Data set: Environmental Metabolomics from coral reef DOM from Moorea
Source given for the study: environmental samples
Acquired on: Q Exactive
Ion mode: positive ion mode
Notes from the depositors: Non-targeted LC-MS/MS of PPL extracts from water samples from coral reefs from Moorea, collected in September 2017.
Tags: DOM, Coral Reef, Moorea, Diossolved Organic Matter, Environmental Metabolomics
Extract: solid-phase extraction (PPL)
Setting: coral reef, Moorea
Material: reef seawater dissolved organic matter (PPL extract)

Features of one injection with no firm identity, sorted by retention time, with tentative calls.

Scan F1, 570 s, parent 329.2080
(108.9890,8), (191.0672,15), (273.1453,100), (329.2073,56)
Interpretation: Neutral losses: C4H8 to 273.1453. Tentative formulas, best first: C17H33N2S2+, score 0.23; C16H29N2O5+, score 0.11. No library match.

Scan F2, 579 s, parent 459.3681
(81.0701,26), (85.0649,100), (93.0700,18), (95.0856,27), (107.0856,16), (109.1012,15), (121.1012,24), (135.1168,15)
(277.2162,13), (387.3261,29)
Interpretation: Likely formula C26H50O6 ([M+H]+, ion C26H51O6+). Confidence 0.72.
Peaks: 81.0701 C6H9+ | 85.0649 C5H9O+ | 93.0700 C7H9+ | 95.0856 C7H11+ | 107.0856 C8H11+ | 109.1012 C8H13+ | 121.1012 C9H13+ | 135.1168 C10H15+ | 387.3261 C26H43O2+ (H8O4 lost)

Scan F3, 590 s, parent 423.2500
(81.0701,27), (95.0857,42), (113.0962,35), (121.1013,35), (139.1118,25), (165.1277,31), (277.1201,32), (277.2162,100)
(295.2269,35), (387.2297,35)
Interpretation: Neutral losses: 2 H2O to 387.2297. Tentative formulas, best first: C20H40O7P+, score 0.63; C22H35N2O6+, score 0.29. The first would be C20H39O7P as [M+H]+. If C20H40O7P+: peaks explained: 387.2297 C20H36O5P+, 295.2269 C18H31O3+, 277.2162 C18H29O2+, 277.1201 C12H22O5P+, 165.1277 C11H17O+, 139.1118 C9H15O+, 121.1013 C9H13+, 113.0962 C7H13O+, 95.0857 C7H11+, 81.0701 C6H9+. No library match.

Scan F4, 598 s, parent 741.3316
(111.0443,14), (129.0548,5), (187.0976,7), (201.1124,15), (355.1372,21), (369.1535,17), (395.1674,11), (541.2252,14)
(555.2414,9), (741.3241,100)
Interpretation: By mass alone: 129.0548 C6H9O3+, 111.0443 C6H7O2+. Formula: undetermined. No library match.

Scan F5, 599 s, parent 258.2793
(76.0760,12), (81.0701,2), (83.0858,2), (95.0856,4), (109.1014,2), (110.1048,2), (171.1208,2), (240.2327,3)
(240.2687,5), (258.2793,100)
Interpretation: Likely formula C16H35NO ([M+H]+, ion C16H36NO+). Confidence 0.75.
Peaks: 76.0760 C3H10NO+ | 81.0701 C6H9+ | 83.0858 C6H11+ | 95.0856 C7H11+ | 109.1014 C8H13+ | 240.2687 C16H34N+ (H2O lost) | 258.2793 precursor
Ranked candidates for C16H35NO [M+H]+: CCCCCCCCCCCC(C)NCCCO (in silico): 12% | CCCCCCCCCCCC(C)NCC(C)O (in silico): 6% | something else: 82%

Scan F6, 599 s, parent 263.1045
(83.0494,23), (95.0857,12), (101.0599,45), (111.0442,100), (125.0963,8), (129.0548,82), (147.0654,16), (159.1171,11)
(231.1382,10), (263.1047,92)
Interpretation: By mass alone: 159.1171 C12H15+, 147.0654 C6H11O4+, 129.0548 C6H9O3+, 125.0963 C8H13O+, 111.0442 C6H7O2+, 101.0599 C5H9O2+, 95.0857 C7H11+, 83.0494 C5H7O+. Tentative formulas, best first: C11H20O5P+, score 0.14. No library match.

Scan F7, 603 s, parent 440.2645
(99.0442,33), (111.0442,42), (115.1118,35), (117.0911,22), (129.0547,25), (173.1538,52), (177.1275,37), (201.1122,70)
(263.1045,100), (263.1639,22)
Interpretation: Ion formula probably C23H38NO7+. Confidence 0.53.
Peaks: 99.0442 C5H7O2+ | 111.0442 C6H7O2+ | 115.1118 C7H15O+ | 117.0911 C6H13O2+ | 129.0547 C6H9O3+ | 173.1538 C10H21O2+ | 177.1275 C12H17O+ | 201.1122 C10H17O4+ | 263.1639 C16H23O3+

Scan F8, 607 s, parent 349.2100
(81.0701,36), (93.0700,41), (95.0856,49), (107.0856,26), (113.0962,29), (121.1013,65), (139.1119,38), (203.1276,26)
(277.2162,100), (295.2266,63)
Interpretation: By mass alone: 139.1119 C9H15O+, 121.1013 C9H13+, 113.0962 C7H13O+, 107.0856 C8H11+, 95.0856 C7H11+, 93.0700 C7H9+, 81.0701 C6H9+. Formula: undetermined. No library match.

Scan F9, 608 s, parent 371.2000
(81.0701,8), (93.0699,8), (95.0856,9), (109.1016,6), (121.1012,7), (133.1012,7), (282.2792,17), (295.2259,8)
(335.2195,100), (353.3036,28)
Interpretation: By mass alone: 133.1012 C10H13+, 121.1012 C9H13+, 109.1016 C8H13+, 95.0856 C7H11+, 93.0699 C7H9+, 81.0701 C6H9+. Formula: undetermined. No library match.

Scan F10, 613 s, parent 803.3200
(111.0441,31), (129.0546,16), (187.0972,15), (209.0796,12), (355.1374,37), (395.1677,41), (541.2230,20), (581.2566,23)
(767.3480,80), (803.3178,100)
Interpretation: By mass alone: 129.0546 C6H9O3+, 111.0441 C6H7O2+. Formula: undetermined. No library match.

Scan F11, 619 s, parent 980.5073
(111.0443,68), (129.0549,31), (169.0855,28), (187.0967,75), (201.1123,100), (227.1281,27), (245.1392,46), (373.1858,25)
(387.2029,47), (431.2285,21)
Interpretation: By mass alone: 129.0549 C6H9O3+, 111.0443 C6H7O2+. Formula: undetermined. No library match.

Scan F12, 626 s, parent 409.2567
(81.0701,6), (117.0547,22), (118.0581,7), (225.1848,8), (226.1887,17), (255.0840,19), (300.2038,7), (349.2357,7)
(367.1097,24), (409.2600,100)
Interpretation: Neutral losses: C2H4O2 to 349.2357. By mass alone: 117.0547 C5H9O3+, 81.0701 C6H9+. Formula: undetermined. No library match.

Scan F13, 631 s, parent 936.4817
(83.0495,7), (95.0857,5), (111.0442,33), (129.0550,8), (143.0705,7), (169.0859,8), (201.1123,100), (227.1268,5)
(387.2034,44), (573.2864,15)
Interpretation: By mass alone: 143.0705 C7H11O3+, 129.0550 C6H9O3+, 111.0442 C6H7O2+, 83.0495 C5H7O+. Formula: undetermined. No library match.

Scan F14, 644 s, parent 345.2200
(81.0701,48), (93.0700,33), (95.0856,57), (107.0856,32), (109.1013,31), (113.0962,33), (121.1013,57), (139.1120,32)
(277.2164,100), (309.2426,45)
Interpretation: Neutral losses: HCl to 309.2426. By mass alone: 139.1120 C9H15O+, 121.1013 C9H13+, 113.0962 C7H13O+, 109.1013 C8H13+, 107.0856 C8H11+, 95.0856 C7H11+, 93.0700 C7H9+, 81.0701 C6H9+. Tentative formulas, best first: C20H34KO2+, score 0.11. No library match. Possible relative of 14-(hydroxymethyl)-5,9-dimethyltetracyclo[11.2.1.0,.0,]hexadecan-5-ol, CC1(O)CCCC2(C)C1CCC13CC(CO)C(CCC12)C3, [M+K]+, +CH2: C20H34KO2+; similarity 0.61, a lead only.

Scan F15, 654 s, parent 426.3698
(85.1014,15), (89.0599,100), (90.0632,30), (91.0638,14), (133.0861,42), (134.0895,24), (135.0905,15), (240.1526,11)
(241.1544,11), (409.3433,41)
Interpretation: Neutral losses: NH3 to 409.3433. By mass alone: 133.0861 C6H13O3+, 89.0599 C4H9O2+, 85.1014 C6H13+. Commonly read as 133.0861 (polyethylene glycol unit), 89.0599 (polyethylene glycol unit), though other structures fit. Formula: undetermined. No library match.

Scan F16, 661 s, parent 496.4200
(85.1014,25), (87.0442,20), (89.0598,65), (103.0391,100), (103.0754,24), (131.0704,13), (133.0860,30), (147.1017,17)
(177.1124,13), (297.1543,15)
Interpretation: Likely formula C26H54O7 ([M+NH4]+, ion C26H58NO7+). A better scan would help confirm this. Confidence 0.72.
Peaks: 85.1014 C6H13+ | 87.0442 C4H7O2+ | 103.0391 C4H7O3+ | 103.0754 C5H11O2+ | 131.0704 C6H11O3+ | 147.1017 C7H15O3+
Ranked candidates for C26H54O7 [M+NH4]+: 3,6,9,12,15,18-Hexaoxadotriacontan-1-ol, CCCCCCCCCCCCCCOCCOCCOCCOCCOCCOCCO: 8% | CCCCCCCCCCCCCOCCOCCOCCOCCOCCOCCOC: 3% | something else: 89%

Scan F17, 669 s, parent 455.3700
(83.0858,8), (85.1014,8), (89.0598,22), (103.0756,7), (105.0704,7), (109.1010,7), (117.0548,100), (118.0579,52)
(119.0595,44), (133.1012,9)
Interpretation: Ion formula probably C22H51N2O7+. Another ion of the same compound would help confirm this. Confidence 0.65.
Peaks: 83.0858 C6H11+ | 85.1014 C6H13+ | 89.0598 C4H9O2+ | 103.0756 C5H11O2+ | 105.0704 C8H9+ | 109.1010 C8H13+ | 117.0548 C5H9O3+ | 133.1012 C10H13+

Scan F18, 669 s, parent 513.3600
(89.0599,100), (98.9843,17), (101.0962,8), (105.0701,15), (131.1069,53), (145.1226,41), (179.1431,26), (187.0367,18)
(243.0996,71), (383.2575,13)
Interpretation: By mass alone: 145.1226 C8H17O2+, 131.1069 C7H15O2+, 105.0701 C8H9+, 101.0962 C6H13O+, 89.0599 C4H9O2+. Commonly read as 89.0599 (polyethylene glycol unit), though other structures fit. Formula: undetermined. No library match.

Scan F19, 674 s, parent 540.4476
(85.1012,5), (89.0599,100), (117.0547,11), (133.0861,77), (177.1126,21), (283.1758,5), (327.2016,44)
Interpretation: [M+NH4]+ of C28H58O8; a weak lead is CCCCCCCCCCCCCCOCCOCCOCCOCCOCCOCCOCCO or something close to it. Class: Organooxygen compounds. Confidence 0.59.
Peaks: 85.1012 C6H13+ | 117.0547 C5H9O3+ | 283.1758 C12H27O7+ | 327.2016 C14H31O8+
Ranked candidates for C28H58O8 [M+NH4]+: CCCCCCCCCCCCCCOCCOCCOCCOCCOCCOCCOCCO: 59% | something else: 41%

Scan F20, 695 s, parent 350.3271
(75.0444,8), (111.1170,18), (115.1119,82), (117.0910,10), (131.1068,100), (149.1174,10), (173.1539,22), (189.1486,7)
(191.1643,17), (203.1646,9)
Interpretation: Ion formula probably C19H44NO4+. Confidence 0.55.
Peaks: 75.0444 C3H7O2+ | 111.1170 C8H15+ | 115.1119 C7H15O+ | 117.0910 C6H13O2+ | 131.1068 C7H15O2+ | 149.1174 C7H17O3+ | 173.1539 C10H21O2+ | 189.1486 C10H21O3+ | 191.1643 C10H23O3+

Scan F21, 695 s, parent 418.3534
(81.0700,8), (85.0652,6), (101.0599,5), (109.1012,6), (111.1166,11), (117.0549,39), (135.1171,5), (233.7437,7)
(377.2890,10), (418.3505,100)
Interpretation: Tentative formulas, best first: C23H48NO5+, score 0.82. If C23H48NO5+: fragments: 135.1171 C10H15+, 117.0549 C5H9O3+, 111.1166 C8H15+, 109.1012 C8H13+, 101.0599 C5H9O2+, 85.0652 C5H9O+, 81.0700 C6H9+. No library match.

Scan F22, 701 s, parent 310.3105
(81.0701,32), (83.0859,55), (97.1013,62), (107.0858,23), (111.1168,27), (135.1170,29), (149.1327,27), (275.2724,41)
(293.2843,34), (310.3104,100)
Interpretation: Likely formula C20H39NO ([M+H]+, ion C20H40NO+). Confidence 0.81.
Peaks: 81.0701 C6H9+ | 83.0859 C6H11+ | 97.1013 C7H13+ | 107.0858 C8H11+ | 111.1168 C8H15+ | 135.1170 C10H15+ | 149.1327 C11H17+ | 293.2843 C20H37O+ (NH3 lost) | 310.3104 precursor

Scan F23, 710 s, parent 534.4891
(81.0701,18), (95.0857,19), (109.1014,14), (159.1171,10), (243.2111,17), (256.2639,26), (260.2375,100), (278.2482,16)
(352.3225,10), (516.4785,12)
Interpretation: A weak lead: Cer 34:3;O2, C34H63NO3, [M+H]+. Confidence 0.63.
Peaks: 81.0701 C6H9+ | 95.0857 C7H11+ | 109.1014 C8H13+ | 159.1171 C12H15+ | 243.2111 C18H27+ | 256.2639 C16H34NO+ | 260.2375 C18H30N+ | 278.2482 C18H32NO+ | 352.3225 C22H42NO2+ | 516.4785 C34H62NO2+ (H2O lost)

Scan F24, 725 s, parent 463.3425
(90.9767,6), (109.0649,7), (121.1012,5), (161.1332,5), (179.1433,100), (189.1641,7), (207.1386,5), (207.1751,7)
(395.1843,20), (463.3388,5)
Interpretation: Ion formula probably C28H47O5+. Confidence 0.69.
Peaks: 109.0649 C7H9O+ | 121.1012 C9H13+ | 161.1332 C12H17+ | 179.1433 C12H19O+ | 189.1641 C14H21+ | 207.1386 C13H19O2+ | 207.1751 C14H23O+ | 463.3388 precursor

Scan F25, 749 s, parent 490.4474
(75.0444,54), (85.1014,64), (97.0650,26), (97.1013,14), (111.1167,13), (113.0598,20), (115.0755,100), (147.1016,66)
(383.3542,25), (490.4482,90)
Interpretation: Likely formula C28H56O5 ([M+NH4]+, ion C28H60NO5+). Confidence 0.86.
Peaks: 75.0444 C3H7O2+ | 85.1014 C6H13+ | 97.0650 C6H9O+ | 97.1013 C7H13+ | 111.1167 C8H15+ | 113.0598 C6H9O2+ | 115.0755 C6H11O2+ | 147.1016 C7H15O3+ | 490.4482 precursor

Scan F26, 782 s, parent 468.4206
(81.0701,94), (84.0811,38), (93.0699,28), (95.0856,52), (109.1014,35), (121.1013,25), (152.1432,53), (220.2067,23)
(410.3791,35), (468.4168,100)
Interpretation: Tentative formulas, best first: C32H54NO+, score 0.89. The first would be C32H53NO as [M+H]+. If C32H54NO+: main product ions: 410.3791 C29H48N+, 220.2067 C15H26N+, 152.1432 C10H18N+, 121.1013 C9H13+, 109.1014 C8H13+, 95.0856 C7H11+, 93.0699 C7H9+, 84.0811 C5H10N+, 81.0701 C6H9+. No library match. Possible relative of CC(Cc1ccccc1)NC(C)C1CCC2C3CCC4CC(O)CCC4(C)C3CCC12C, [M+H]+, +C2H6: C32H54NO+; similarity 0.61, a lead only.

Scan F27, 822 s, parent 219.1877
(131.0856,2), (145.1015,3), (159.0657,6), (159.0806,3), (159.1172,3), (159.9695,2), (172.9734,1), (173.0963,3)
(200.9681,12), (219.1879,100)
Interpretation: By mass alone: 159.1172 C12H15+, 145.1015 C11H13+. Formula: undetermined. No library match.
